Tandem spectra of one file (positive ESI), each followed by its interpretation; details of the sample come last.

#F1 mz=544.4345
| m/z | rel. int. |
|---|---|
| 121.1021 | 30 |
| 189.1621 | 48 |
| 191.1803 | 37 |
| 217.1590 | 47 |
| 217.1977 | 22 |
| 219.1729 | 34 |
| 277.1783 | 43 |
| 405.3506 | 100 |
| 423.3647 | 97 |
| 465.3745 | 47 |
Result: Ion formula probably C34H58NO4+. This scan alone may not settle the call. Retention 522 s.

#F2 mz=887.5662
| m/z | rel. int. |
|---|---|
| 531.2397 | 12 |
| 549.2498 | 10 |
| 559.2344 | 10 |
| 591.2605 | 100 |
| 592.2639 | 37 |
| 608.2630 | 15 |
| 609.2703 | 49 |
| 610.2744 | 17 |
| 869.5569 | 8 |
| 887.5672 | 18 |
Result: Ion formula probably C55H75N4O6+. The call may need more than this one scan. (p = 0.65). Retention 524 s.
Ranked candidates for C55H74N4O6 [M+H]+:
Bacteriochlorophyll B, CC=C1c2cc3[nH]c4c(c3C)C(=O)C(C(=O)OC)c4c3nc(cc4[nH]c(cc(n2)C1C)c(C(C)=O)c4C)C(C)C3CCC(=O)OCC=C(C)CCCC(C)CCCC(C)CCCC(C)C, p=0.12
C=Cc1c2[nH]c(c1C)C=C1NC(=C3c4[nH]c(c(C)c4C(=O)C3C(=O)OC)C=c3[nH]c(c(C=O)c3CC)=C2)C(CCC(=O)OCC=C(C)CCCC(C)CCCC(C)CCCC(C)C)C1C, p=0.04
none of these, p=0.84
Assigned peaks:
531.2397 C33H31N4O3+
549.2498 C33H33N4O4+
559.2344 C34H31N4O4+
591.2605 C35H35N4O5+
608.2630 C35H36N4O6+•
609.2703 C35H37N4O6+
869.5569 C55H73N4O5+
887.5672 C55H75N4O6+ precursor

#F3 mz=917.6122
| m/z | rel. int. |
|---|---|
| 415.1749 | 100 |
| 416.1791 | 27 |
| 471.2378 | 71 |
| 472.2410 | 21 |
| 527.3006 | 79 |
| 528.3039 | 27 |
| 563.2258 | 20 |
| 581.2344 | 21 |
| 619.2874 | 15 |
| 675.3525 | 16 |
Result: [M+H]+ of C56H84O10; best candidate, uncertain: CC(C)(C)c1cc(CCC(=O)OCC(CO)(COC(=O)CCc2cc(C(C)(C)C)c(O)c(C(C)(C)C)c2)COC(=O)CCc2cc(C(C)(C)C)c(O)c(C(C)(C)C)c2)cc(C(C)(C)C)c1O. This scan alone may not settle the call. (p = 0.60). Retention 525 s.
Ranked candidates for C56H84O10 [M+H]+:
CC(C)(C)c1cc(CCC(=O)OCC(CO)(COC(=O)CCc2cc(C(C)(C)C)c(O)c(C(C)(C)C)c2)COC(=O)CCc2cc(C(C)(C)C)c(O)c(C(C)(C)C)c2)cc(C(C)(C)C)c1O, p=0.60
none of these, p=0.40
Assigned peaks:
415.1749 C23H27O7+
471.2378 C27H35O7+
527.3006 C31H43O7+
563.2258 C32H35O9+
619.2874 C36H43O9+
675.3525 C40H51O9+

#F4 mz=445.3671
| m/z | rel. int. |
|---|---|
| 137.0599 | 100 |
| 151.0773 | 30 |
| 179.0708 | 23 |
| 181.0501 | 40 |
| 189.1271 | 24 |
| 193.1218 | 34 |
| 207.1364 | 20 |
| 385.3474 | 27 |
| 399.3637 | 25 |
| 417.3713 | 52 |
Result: Ion formula probably C29H49O3+. (p = 0.55). Retention 525 s.
Assigned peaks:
137.0599 C8H9O2+
179.0708 C10H11O3+
189.1271 C13H17O+
193.1218 C12H17O2+
385.3474 C27H45O+
399.3637 C28H47O+
417.3713 C28H49O2+

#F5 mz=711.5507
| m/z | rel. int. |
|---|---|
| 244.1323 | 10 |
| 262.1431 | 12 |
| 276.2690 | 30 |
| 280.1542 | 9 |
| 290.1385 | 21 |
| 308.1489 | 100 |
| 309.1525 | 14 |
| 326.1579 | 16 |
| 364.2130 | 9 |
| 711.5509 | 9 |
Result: Formula candidates: C40H75N2O8+ 0.52. If C40H75N2O8+: peaks explained: 364.2130 C20H30NO5+, 326.1579 C16H24NO6+, 308.1489 C16H22NO5+, 290.1385 C16H20NO4+, 280.1542 C15H22NO4+, 276.2690 C19H34N+, 262.1431 C15H20NO3+, 244.1323 C15H18NO2+. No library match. Retention 527 s.

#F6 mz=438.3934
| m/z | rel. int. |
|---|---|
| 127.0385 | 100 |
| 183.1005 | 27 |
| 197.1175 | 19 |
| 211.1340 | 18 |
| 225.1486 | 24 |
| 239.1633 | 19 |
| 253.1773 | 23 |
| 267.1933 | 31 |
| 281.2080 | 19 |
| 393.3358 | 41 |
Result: Precursor loses C2H7N to 393.3358. No formula scored well. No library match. Retention 528 s.

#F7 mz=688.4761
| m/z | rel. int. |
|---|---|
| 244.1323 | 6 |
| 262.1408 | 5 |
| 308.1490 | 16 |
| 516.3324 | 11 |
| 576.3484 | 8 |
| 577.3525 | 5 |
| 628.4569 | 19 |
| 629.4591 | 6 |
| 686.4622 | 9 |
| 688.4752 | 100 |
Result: Precursor loses C2H4O2 to 628.4569. No formula scored well. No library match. Retention 528 s.

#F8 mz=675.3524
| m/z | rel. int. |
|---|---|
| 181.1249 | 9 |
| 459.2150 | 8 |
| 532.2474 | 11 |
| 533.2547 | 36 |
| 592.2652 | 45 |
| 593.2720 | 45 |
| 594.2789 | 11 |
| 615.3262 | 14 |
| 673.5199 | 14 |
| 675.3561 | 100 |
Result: Ion formula probably C41H47N4O5+. (p = 0.61). Retention 532 s.
Assigned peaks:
532.2474 C35H34NO4+
533.2547 C33H33N4O3+
592.2652 C35H36N4O5+•
675.3561 C41H47N4O5+ precursor

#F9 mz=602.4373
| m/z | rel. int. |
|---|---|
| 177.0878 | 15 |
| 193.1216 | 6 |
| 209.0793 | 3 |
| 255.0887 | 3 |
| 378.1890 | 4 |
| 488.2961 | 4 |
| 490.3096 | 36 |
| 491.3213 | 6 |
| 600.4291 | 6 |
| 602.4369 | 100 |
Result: Ion formula probably C34H61NNaO6+. This scan alone may not settle the call. Retention 532 s.

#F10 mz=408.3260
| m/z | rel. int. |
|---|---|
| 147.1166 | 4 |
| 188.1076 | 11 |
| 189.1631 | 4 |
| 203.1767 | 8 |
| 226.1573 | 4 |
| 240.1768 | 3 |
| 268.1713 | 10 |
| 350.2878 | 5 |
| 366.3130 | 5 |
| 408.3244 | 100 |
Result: Ion formula probably C28H42NO+. Retention 534 s.

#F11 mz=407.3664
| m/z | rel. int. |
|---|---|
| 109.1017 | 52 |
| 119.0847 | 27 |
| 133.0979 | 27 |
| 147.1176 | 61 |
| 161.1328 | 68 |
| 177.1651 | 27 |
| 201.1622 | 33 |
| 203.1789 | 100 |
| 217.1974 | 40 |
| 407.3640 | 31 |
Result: Ion formula C30H47+; adduct and structure open. This scan alone may not settle the call. (p = 0.98). Retention 536 s.
Ranked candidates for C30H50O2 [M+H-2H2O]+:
Betulin, C=C(C)C1CCC2(CO)CCC3(C)C(CCC4C5(C)CCC(O)C(C)(C)C5CCC43C)C12, p=0.14
Arnidiol, C=C1CCC2(C)C(O)CC3(C)C(CCC4C5(C)CCC(O)C(C)(C)C5CCC43C)C2C1C, p=0.07
3-epi-glochidiol, C=C(C)C1CCC2(C)CCC3(C)C(CCC4C5(C)C(O)CC(O)C(C)(C)C5CCC43C)C12, p=0.04
16alpha-hydroxy-beta-amyrin, CC1(C)CCC2(C)C(O)CC3(C)C(=CCC4C5(C)CCC(O)C(C)(C)C5CCC43C)C2C1, p=0.03
none of these, p=0.72
Assigned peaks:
109.1017 C8H13+
119.0847 C9H11+
147.1176 C11H15+
161.1328 C12H17+
203.1789 C15H23+
407.3640 C30H47+ precursor

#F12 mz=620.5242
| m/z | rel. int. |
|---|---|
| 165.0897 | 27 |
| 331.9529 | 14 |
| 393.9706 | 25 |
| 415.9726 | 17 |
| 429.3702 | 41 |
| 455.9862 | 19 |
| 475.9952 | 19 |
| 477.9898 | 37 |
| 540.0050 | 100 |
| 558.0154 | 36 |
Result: Ion formula probably C38H70NO5+. Much of the strong signal is not assigned to this ion. Retention 537 s.

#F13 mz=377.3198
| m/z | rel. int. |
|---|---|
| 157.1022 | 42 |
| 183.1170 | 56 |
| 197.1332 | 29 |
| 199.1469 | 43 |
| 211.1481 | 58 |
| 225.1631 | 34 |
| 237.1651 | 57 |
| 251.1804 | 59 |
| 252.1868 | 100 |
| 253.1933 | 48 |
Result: Ion formula probably C28H41+. (p = 0.73). Retention 538 s.
Ranked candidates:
CC(C)C(C)C=CC(C)C1CC=C2C3=C(CCC21C)C1(C)CCC(O)CC1=CC3 as [M+H-H2O]+, p=0.08
CC(C)C(C)C=CC(C)C1CCC2C3=CC=C4C=CCCC4(C)C3=CCC21C as [M+H]+, p=0.07
none of these, p=0.85
Assigned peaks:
183.1170 C14H15+
197.1332 C15H17+
199.1469 C15H19+
211.1481 C16H19+
225.1631 C17H21+
251.1804 C19H23+
252.1868 C19H24+•

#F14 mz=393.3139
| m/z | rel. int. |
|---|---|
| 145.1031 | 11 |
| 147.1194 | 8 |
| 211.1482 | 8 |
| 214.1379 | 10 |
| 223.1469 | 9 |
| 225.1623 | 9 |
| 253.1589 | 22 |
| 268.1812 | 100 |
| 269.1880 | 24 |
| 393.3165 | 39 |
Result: Formula candidates: C28H41O+ 0.71. If C28H41O+: main product ions: 253.1589 C18H21O+, 223.1469 C17H19+, 211.1482 C16H19+. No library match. Retention 540 s.

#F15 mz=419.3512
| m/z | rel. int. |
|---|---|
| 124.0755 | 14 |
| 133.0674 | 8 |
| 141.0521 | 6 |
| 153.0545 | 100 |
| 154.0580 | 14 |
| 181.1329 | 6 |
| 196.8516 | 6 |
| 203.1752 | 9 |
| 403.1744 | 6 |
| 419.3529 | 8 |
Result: Ion formula probably C27H47O3+. (p = 0.64). Retention 541 s.
Assigned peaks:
153.0545 C8H9O3+
419.3529 C27H47O3+ precursor

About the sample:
Organism: Atta texana
Instrument: maXis
Sample metadata: method: C18 reversed phase LC, maXis Q-TOF, ESI positive; setting: fungus garden layer C; extract: dichloromethane-methanol (2:1); material: fungus garden
Title: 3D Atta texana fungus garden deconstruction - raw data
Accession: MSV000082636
